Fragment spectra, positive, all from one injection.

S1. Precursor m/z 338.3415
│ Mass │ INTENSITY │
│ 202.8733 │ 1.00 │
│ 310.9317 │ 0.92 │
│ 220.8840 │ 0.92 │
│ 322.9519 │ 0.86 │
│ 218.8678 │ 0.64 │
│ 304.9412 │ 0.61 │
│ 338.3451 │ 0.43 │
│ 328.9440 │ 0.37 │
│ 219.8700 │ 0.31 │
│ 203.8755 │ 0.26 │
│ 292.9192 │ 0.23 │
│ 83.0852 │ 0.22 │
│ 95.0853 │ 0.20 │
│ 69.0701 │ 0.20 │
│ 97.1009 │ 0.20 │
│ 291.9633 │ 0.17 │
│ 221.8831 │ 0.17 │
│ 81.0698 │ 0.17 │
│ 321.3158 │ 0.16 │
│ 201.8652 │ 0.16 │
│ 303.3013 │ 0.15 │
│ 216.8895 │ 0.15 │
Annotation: Best ion formula, uncertain: C22H44NO+. Some main peaks are unassigned, so the spectrum may be mixed. The spectrum may be mixed. tR 17.3 min. CE 32.

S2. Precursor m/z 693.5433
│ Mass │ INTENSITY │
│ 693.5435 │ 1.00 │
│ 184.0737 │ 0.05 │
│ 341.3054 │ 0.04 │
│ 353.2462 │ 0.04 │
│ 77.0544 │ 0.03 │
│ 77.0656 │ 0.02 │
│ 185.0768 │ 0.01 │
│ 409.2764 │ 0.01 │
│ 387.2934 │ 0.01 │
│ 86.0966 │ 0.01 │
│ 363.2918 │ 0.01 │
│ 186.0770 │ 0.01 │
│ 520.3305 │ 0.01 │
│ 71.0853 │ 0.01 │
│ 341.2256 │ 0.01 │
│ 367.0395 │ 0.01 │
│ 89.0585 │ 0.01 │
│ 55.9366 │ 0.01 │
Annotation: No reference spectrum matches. Formula: undetermined. By mass alone: 86.0966 C5H12N+, 71.0853 C5H11+. tR 17.3 min. CE 32.

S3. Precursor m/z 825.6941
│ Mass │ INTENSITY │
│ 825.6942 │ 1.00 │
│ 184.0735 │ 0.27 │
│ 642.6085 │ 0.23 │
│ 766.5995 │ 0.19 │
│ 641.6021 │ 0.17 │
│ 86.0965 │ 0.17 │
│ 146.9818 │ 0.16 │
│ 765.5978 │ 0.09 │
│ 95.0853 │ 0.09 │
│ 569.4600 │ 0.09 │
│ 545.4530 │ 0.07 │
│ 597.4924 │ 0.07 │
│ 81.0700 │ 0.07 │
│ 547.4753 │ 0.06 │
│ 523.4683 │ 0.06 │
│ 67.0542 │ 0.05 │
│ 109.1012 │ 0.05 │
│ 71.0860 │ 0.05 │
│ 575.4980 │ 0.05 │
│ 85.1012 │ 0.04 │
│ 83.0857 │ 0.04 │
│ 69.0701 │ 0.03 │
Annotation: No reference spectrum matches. Formula: undetermined. By mass alone: 109.1012 C8H13+, 95.0853 C7H11+, 86.0965 C5H12N+, 85.1012 C6H13+, 83.0857 C6H11+, 81.0700 C6H9+, 71.0860 C5H11+, 69.0701 C5H9+, 67.0542 C5H7+. tR 17.2 min. CE 32.

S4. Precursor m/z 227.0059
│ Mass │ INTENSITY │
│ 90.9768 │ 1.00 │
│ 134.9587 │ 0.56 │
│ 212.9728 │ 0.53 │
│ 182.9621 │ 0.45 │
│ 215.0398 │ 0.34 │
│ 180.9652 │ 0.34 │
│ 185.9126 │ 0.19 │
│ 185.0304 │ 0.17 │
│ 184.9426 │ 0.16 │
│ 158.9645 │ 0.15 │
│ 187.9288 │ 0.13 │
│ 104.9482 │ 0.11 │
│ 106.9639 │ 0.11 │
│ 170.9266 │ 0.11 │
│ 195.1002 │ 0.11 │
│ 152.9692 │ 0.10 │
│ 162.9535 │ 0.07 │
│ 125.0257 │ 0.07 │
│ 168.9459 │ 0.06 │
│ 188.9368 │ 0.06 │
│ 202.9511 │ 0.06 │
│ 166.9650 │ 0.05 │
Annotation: Reads as inorganic or metal-containing ion. Confidence 0.80. The spectrum may be mixed. tR 17.3 min. CE 32.

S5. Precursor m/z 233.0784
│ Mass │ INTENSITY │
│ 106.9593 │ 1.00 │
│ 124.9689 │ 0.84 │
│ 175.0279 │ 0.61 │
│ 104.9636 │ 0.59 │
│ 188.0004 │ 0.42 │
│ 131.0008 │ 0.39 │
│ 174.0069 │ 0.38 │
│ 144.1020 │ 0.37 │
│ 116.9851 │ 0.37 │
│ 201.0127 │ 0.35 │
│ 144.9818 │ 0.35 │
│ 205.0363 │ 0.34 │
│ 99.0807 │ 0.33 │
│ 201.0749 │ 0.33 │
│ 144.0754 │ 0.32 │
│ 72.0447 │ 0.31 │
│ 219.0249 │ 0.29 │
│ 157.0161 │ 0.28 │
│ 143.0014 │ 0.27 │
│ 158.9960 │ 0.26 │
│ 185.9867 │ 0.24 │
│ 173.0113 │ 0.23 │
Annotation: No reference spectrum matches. Formula: undetermined. By mass alone: 144.1020 C7H14NO2+, 99.0807 C6H11O+, 72.0447 C3H6NO+. The spectrum may be mixed. tR 17.3 min. CE 32.

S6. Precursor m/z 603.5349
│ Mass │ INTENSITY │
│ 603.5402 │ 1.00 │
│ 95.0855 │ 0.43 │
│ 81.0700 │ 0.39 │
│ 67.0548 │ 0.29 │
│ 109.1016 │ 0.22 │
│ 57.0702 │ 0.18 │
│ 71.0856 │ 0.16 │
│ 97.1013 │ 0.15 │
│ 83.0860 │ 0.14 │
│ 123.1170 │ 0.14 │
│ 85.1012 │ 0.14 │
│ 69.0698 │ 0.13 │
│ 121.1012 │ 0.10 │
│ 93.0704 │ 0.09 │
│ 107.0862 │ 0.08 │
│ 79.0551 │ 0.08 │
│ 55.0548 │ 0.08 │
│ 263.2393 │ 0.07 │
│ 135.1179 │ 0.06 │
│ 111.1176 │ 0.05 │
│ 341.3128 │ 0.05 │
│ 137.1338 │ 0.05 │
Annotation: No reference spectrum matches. Tentative formulas, best first: C39H71O4+ (score 0.89, explains 83%). If right, neutral C39H70O4, [M+H]+. Assuming C39H71O4+: fragments: 135.1179 C10H15+, 123.1170 C9H15+, 121.1012 C9H13+, 111.1176 C8H15+, 109.1016 C8H13+, 107.0862 C8H11+, 97.1013 C7H13+, 95.0855 C7H11+, 93.0704 C7H9+, 85.1012 C6H13+, 83.0860 C6H11+, 81.0700 C6H9+, 79.0551 C6H7+, 71.0856 C5H11+, 69.0698 C5H9+, 67.0548 C5H7+, 57.0702 C4H9+, 55.0548 C4H7+. tR 17.3 min. CE 32.

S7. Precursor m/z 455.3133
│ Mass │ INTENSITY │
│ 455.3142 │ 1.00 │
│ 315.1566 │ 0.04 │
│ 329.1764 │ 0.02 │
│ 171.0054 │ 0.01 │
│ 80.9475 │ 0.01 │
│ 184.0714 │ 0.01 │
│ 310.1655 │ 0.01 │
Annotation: [M+Na]+ of C27H44O4; a weak lead is 2-O-decyl 1-O-nonyl benzene-1,2-dicarboxylate, CCCCCCCCCCOC(=O)c1ccccc1C(=O)OCCCCCCCCC or something close to it. Confidence 0.51. tR 17.3 min. CE 32.
Possible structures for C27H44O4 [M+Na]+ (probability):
- 2-O-decyl 1-O-nonyl benzene-1,2-dicarboxylate, CCCCCCCCCCOC(=O)c1ccccc1C(=O)OCCCCCCCCC, p=0.36
- CC(C)CCCCCCCOC(=O)c1ccccc1C(=O)OCCCCCCC(C)C, p=0.10
- 2-O-(8-methylnonyl) 1-O-nonyl benzene-1,2-dicarboxylate, CCCCCCCCCOC(=O)c1ccccc1C(=O)OCCCCCCCC(C)C, p=0.06
- 1-O-decyl 2-O-(7-methyloctyl) benzene-1,2-dicarboxylate, CCCCCCCCCCOC(=O)c1ccccc1C(=O)OCCCCCCC(C)C, p=0.04
- other, p=0.44
Fragment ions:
- 455.3142 C27H44NaO4+ (precursor)
- 315.1566 C17H24NaO4+

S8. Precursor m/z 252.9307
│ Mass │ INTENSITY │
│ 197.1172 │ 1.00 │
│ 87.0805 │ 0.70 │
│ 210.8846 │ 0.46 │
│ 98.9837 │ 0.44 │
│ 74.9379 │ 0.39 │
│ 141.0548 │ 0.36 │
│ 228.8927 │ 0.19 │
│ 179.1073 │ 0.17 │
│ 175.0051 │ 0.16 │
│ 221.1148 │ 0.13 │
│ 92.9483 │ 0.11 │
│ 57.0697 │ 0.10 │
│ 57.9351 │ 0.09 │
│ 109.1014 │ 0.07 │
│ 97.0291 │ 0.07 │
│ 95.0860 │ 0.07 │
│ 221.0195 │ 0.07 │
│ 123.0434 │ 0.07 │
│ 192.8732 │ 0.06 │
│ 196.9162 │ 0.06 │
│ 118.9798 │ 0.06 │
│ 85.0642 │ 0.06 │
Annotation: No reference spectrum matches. Formula: undetermined. Neutral losses: C3H6 to 210.8846. The spectrum may be mixed. tR 17.3 min. CE 32.

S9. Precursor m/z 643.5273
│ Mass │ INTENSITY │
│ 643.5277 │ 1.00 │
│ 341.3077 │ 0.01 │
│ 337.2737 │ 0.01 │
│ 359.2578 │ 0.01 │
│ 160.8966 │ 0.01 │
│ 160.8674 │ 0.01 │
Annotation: The ion is C39H72NaO5+. This scan alone may not settle the call. tR 17.3 min. CE 32.

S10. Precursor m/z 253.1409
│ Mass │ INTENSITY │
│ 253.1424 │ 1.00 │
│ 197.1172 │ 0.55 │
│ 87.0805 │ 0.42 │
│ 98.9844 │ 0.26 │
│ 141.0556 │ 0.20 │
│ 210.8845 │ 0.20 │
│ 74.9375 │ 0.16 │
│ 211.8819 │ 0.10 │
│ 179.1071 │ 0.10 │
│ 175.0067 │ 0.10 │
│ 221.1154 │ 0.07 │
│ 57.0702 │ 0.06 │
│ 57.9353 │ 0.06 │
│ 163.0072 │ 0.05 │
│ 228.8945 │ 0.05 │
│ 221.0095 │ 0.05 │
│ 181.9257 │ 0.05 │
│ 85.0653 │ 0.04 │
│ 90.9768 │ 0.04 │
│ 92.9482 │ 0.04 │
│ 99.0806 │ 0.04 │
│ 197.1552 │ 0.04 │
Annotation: Best ion formula, uncertain: C12H22NaO4+. Confidence 0.64. The spectrum may be mixed. tR 17.3 min. CE 32.
Possible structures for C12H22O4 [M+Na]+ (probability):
- Dodecanedioic acid, O=C(O)CCCCCCCCCCC(=O)O, p=0.39
- other, p=0.61
Fragment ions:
- 253.1424 C12H22NaO4+ (precursor)
- 221.1154 C11H18NaO3+ loss of CH4O
- 197.1172 C11H17O3+ loss of CH5NaO
- 179.1071 C11H15O2+ loss of CH7NaO2
- 141.0556 C7H9O3+
- 99.0806 C6H11O+
- 87.0805 C5H11O+
- 85.0653 C5H9O+
- 57.0702 C4H9+

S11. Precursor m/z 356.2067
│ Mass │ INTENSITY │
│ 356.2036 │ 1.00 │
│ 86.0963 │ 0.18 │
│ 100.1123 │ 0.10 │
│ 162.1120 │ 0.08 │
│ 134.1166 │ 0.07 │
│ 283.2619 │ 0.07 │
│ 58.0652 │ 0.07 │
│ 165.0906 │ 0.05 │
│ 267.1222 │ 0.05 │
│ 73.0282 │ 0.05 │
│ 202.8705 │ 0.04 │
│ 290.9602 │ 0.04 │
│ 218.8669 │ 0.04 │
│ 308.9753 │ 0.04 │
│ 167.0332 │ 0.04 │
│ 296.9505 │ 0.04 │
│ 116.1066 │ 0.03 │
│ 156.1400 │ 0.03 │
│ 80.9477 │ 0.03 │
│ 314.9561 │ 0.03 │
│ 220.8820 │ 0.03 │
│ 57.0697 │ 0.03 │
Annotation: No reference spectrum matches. Tentative formulas, best first: C18H30NO6+ (score 0.62, explains 47%). Assuming C18H30NO6+: fragment formulas: 267.1222 C14H19O5+, 167.0332 C8H7O4+, 165.0906 C10H13O2+, 162.1120 C7H16NO3+, 116.1066 C6H14NO+, 100.1123 C6H14N+, 86.0963 C5H12N+, 73.0282 C3H5O2+, 58.0652 C3H8N+, 57.0697 C4H9+. tR 17.3 min. CE 32.

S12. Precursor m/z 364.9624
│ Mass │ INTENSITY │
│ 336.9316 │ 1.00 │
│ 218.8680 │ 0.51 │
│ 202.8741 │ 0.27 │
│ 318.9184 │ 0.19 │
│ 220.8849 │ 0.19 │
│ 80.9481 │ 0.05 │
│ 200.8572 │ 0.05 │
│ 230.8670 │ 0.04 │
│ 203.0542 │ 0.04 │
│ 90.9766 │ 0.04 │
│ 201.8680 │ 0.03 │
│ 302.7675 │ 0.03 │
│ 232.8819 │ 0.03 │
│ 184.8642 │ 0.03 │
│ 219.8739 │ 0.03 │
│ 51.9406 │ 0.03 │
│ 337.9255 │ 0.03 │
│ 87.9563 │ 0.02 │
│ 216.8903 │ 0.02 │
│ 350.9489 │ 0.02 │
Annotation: Reads as inorganic or metal-containing ion. Confidence 0.80. tR 17.3 min. CE 32.

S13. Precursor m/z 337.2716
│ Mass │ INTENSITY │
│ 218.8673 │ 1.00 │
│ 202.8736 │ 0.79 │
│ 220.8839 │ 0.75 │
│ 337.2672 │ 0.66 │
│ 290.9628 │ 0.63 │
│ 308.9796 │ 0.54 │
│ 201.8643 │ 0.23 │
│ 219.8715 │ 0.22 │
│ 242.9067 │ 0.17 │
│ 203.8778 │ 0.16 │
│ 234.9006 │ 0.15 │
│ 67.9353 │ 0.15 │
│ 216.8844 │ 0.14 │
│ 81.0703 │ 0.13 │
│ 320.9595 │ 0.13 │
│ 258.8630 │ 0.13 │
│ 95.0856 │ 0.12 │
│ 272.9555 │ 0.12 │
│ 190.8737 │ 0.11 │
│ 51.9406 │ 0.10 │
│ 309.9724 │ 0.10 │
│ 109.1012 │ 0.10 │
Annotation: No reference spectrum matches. Formula: undetermined. By mass alone: 109.1012 C8H13+, 95.0856 C7H11+, 81.0703 C6H9+. The spectrum may be mixed. tR 17.3 min. CE 32.

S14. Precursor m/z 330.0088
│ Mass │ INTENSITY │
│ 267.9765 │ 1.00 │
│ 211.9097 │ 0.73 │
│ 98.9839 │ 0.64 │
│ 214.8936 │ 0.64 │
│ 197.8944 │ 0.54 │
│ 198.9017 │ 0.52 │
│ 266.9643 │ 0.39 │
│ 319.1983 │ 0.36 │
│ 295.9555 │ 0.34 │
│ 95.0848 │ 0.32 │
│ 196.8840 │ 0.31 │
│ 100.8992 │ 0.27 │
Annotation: Reads as inorganic or metal-containing ion. Confidence 0.80. tR 17.2 min. CE 32.

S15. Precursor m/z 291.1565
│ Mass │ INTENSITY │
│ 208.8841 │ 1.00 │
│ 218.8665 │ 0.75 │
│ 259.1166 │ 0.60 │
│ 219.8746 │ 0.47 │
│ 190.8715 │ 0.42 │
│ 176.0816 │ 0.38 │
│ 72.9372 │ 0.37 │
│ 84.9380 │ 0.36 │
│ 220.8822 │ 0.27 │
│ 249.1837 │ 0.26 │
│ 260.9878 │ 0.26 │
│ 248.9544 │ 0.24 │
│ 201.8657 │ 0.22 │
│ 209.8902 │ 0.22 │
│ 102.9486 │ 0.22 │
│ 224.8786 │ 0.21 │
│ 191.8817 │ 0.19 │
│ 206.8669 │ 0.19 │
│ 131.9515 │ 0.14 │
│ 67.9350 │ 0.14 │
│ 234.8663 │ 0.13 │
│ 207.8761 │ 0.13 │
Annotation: Reads as inorganic or metal-containing ion. Confidence 0.80. The spectrum may be mixed. tR 17.2 min. CE 32.

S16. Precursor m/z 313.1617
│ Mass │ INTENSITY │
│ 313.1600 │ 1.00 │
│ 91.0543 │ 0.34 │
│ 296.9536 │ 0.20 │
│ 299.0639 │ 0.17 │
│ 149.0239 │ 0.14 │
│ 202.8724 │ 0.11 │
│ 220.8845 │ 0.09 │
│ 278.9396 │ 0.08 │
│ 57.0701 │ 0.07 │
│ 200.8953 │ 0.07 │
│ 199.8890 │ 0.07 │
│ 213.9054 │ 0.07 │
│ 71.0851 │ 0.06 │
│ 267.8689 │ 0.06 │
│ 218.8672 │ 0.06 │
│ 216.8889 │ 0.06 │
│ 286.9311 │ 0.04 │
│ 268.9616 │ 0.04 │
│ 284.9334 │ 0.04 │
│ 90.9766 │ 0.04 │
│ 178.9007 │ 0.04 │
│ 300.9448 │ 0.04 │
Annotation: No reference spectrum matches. Formula: undetermined. By mass alone: 91.0543 C7H7+, 71.0851 C5H11+, 57.0701 C4H9+. Commonly read as 91.0543 (benzyl or tropylium), though other structures fit. The spectrum may be mixed. tR 17.3 min. CE 32.

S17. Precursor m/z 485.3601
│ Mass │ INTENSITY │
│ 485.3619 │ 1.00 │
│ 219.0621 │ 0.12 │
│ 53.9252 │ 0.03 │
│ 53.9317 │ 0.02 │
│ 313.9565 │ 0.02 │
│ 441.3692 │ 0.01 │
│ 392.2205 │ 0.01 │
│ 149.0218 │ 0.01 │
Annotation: Best ion formula, uncertain: C29H50NaO4+. Confidence 0.65. tR 17.2 min. CE 32.
Possible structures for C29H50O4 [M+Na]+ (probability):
- Alpha-Tocospiro A, CC(=O)C1(O)C(C)=C(C)C(=O)C12CCC(C)(CCCC(C)CCCC(C)CCCC(C)C)O2, p=0.35
- CC1=C2CCC(C)(CCCC(C)CCCC(C)CCCC(C)C)OC23OC3(C)C(C)(O)C1=O, p=0.13
- CC1=C(C)C2(OO)OC(C)(CCCC(C)CCCC(C)CCCC(C)C)CCC2=C(C)C1=O, p=0.04
- CC(=O)C12OC(C)(CCCC(C)CCCC(C)CCCC(C)C)CCC1(O)C(=O)C(C)=C2C, p=0.03
- other, p=0.45
Fragment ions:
- 485.3619 C29H50NaO4+ (precursor)
- 441.3692 C28H50NaO2+ loss of CO2
- 219.0621 C10H12NaO4+
- 149.0218 C6H6NaO3+

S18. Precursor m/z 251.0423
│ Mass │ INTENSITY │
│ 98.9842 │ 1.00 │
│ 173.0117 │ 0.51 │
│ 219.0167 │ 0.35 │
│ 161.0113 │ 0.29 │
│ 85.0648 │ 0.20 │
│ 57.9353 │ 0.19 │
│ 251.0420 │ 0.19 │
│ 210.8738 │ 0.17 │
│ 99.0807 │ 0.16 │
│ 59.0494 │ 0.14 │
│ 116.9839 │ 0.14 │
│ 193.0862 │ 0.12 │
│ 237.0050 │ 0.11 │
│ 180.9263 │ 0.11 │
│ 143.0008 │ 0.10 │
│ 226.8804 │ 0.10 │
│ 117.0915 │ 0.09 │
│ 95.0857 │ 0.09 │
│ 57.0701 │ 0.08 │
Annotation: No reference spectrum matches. Tentative formulas, best first: C7H12N2O6P+ (score 0.10, explains 64%). Neutral losses: CH4O to 219.0167. By mass alone: 99.0807 C6H11O+, 85.0648 C5H9O+, 59.0494 C3H7O+, 57.0701 C4H9+. The spectrum may be mixed. tR 17.2 min. CE 32.

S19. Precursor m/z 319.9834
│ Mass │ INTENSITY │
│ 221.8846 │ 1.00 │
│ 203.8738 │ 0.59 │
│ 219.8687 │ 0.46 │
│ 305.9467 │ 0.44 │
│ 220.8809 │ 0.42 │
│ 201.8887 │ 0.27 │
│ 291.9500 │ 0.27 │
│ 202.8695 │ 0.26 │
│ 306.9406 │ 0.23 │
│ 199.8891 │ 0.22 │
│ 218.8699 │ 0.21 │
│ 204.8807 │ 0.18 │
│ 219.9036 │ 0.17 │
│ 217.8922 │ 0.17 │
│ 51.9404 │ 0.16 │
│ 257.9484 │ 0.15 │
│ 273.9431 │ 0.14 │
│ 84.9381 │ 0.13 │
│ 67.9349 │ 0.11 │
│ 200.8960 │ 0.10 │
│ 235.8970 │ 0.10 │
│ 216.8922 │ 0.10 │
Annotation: Reads as inorganic or metal-containing ion. Confidence 0.80. tR 17.3 min. CE 32.

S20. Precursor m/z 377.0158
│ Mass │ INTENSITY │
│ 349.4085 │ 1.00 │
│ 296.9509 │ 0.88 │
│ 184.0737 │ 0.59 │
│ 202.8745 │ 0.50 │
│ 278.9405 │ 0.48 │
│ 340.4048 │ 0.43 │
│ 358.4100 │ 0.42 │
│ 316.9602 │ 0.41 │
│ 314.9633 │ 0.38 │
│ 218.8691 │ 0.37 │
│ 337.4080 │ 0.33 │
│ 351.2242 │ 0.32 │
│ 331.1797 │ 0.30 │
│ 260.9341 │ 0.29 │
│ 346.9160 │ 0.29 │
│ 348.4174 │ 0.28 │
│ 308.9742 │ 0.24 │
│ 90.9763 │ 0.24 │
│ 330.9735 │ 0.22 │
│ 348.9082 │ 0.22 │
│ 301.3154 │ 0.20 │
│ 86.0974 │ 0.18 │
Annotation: Reads as inorganic or metal-containing ion. This scan alone may not settle the call. Confidence 0.78. tR 17.3 min. CE 32.

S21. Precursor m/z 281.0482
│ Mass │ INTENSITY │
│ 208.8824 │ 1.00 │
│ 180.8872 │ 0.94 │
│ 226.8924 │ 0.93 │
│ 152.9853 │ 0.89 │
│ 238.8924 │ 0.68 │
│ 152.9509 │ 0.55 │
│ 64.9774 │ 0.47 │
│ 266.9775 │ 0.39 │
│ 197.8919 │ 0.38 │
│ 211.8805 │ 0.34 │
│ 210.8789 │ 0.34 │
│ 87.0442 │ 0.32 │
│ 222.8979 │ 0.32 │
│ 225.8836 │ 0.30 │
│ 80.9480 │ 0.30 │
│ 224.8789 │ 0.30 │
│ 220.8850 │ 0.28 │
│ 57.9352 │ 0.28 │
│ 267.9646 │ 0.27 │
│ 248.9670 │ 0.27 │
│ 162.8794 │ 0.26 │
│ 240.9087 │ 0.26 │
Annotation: Reads as inorganic or metal-containing ion. Confidence 0.80. tR 17.3 min. CE 32.

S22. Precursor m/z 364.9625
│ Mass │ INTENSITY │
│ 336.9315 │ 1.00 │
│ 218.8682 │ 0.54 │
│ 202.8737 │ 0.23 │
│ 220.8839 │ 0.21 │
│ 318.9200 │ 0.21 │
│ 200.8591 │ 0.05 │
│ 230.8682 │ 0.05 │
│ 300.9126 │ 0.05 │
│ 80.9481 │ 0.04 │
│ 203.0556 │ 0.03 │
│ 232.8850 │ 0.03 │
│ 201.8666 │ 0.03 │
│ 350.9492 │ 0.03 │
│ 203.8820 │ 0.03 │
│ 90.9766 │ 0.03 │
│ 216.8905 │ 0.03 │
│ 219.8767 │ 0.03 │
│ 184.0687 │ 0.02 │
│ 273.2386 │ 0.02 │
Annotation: Reads as inorganic or metal-containing ion. Confidence 0.80. tR 17.2 min. CE 32.

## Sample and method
Instrument: Thermo Q Exactive HF-X Orbitrap
Study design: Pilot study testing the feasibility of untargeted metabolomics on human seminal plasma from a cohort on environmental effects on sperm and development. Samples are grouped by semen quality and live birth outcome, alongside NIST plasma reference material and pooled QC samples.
Run type: pooled QC
This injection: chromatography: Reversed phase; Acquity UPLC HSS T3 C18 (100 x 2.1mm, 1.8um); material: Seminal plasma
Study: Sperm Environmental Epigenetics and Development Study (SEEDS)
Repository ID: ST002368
